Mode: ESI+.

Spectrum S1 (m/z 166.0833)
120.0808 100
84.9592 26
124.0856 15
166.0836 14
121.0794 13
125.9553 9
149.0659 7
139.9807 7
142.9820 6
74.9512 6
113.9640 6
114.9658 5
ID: Best ion formula, uncertain: C7H13NNaO2+. A better scan would help confirm this. Observed at 45 s.

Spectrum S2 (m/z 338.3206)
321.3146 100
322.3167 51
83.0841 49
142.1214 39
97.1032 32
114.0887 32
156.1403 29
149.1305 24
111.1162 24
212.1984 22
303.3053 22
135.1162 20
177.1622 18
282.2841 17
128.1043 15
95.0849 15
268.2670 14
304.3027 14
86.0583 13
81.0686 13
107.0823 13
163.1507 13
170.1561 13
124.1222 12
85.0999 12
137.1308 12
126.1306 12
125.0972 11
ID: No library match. No confident formula. Fragments with one fitting formula: 135.1162 C10H15+, 111.1162 C8H15+, 95.0849 C7H11+. Observed at 504 s.

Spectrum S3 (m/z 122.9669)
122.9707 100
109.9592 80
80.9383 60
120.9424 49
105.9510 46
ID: Likely inorganic or metal-containing ion. (p = 0.65). Observed at 613 s.

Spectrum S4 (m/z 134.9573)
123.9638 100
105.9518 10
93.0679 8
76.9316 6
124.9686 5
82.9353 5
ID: Likely inorganic or metal-containing ion. (p = 0.65). Observed at 619 s.

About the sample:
Source: Homo sapiens
Mass spectrometer: maXis impact HD
Preparation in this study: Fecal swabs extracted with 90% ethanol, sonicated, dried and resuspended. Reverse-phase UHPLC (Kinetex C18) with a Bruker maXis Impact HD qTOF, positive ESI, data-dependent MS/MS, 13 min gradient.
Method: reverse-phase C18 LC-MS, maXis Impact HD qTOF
Material: stool (fecal swab)
Extract: 90% ethanol-water
Data set: American Gut Phase 1 - Metabolomics
Keywords: human, stool, fecal, metabolome
